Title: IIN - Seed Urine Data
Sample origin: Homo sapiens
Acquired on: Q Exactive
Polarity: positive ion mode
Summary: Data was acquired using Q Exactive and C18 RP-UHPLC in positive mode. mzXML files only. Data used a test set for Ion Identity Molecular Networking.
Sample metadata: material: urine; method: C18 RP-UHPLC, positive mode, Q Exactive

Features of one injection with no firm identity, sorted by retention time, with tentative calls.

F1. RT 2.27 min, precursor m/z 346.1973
top: 187.1077 [C8H15N2O3+]
high: 72.0810 [C4H10N+]
mid: 85.0285 [C4H5O2+] 86.0965 [C5H12N+] 132.1019 [C6H14NO2+] 141.1020 [C7H13N2O+] 170.0813 [C8H12NO3+] 201.1233 [C9H17N2O3+] 215.1028 [C9H15N2O4+]
low: 60.0811 74.0238 107.0854 128.0706 169.0972 [C8H13N2O2+] 188.1114 229.1187
Annotation: [M+H]+ of C15H27N3O6; a weak lead is Asp-Val-Leu, CC(C)CC(NC(=O)C(NC(=O)C(N)CC(=O)O)C(C)C)C(=O)O or something close to it. (p = 0.51)

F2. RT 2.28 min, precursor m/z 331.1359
top: 331.1358 [C13H24NaO8+ (precursor)]
high: 85.0285 [C4H5O2+] 154.0862
mid: 123.1168 [C9H15+] 155.0896 253.1432 273.1304 [C11H22NaO6+]
low: 60.0812 67.0545 [C5H7+] 81.0700 [C6H9+] 86.0319 86.0965 93.0699 [C7H9+] 124.1201 133.1010 [C10H13+] 151.1115 [C10H15O+] 169.1222 [C10H17O2+] 254.1468
Annotation: Best ion formula, uncertain: C13H24NaO8+. Another ion of the same compound would help confirm this. (p = 0.72)

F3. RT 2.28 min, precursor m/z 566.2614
top: 116.0706 [C5H10NO2+] 263.1389 [C14H19N2O3+]
high: 70.0655 [C4H8N+] 120.0808 [C8H10N+]
mid: 130.0651 [C9H8N+] 264.1424
low: 117.0740 121.0844 129.0662 147.0764 304.1295
Annotation: Best ion formula, uncertain: C29H36N5O7+. (p = 0.77)

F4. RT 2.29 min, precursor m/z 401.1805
top: 95.0855 [C7H11+] 207.1380 [C13H19O2+]
high: 123.0804 [C8H11O+] 135.1168 [C10H15+] 149.0962 [C10H13O+] 161.1325 [C12H17+] 189.1274 [C13H17O+]
mid: 67.0546 [C5H7+] 85.0649 [C5H9O+] 86.0965 107.0856 [C8H11+] 113.0597 [C6H9O2+] 119.0856 [C9H11+] 121.1011 [C9H13+] 147.1168 [C11H15+] 151.1481 [C11H19+] 163.1116 [C11H15O+] 165.1274 [C11H17O+]
Annotation: C19H29O9+; most likely C19H28O9 as [M+H]+. No structure assigned. (p = 0.85)

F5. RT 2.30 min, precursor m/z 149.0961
top: 86.0601 149.0963 [C10H13O+ (precursor)]
high: 79.0544 [C6H7+] 93.0699 [C7H9+] 105.0335 [C7H5O+] 107.0856 [C8H11+] 121.1013 [C9H13+] 126.0549 131.0854 [C10H11+]
mid: 55.0184 [C3H3O+] 67.0546 [C5H7+] 69.0338 [C4H5O+] 91.0542 [C7H7+] 95.0493 [C6H7O+] 105.0698 [C8H9+] 108.0442 121.0647 [C8H9O+] 122.0193
Annotation: Composition C10H13O+; not identified further. (p = 1.00)

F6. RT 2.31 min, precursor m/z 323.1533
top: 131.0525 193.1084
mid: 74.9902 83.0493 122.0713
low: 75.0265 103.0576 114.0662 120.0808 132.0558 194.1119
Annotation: Tentative formulas, best first: C15H23N4O2S+ 0.63. The first would be C15H22N4O2S as [M+H]+. Under C15H23N4O2S+: assigned ions: 193.1084 C9H13N4O+, 131.0525 C6H11OS+, 122.0713 C6H8N3+, 114.0662 C4H8N3O+, 83.0493 C5H7O+, 74.9902 C2H3OS+. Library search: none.

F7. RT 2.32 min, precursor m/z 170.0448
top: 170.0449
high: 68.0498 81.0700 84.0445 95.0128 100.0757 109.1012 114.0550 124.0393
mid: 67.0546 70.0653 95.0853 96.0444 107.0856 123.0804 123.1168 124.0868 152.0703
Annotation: C7H8NO4+; most likely C7H7NO4 as [M+H]+. No structure assigned.

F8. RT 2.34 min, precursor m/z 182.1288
top: 182.1288 [C9H16N3O+ (precursor)]
mid: 126.0661 [C5H8N3O+] 139.0740 [C6H9N3O+•] 140.0818 [C6H10N3O+]
low: 81.0700 [C6H9+] 93.0698 [C7H9+] 95.0854 [C7H11+] 106.0368 111.0804 [C7H11O+] 112.1120 [C7H14N+] 113.9637 119.0854 123.0803 [C8H11O+] 124.0504 [C5H6N3O+] 131.9741 135.0803 137.0959 165.0908
Annotation: C9H16N3O+; most likely C9H15N3O as [M+H]+. No structure assigned. (p = 0.84)
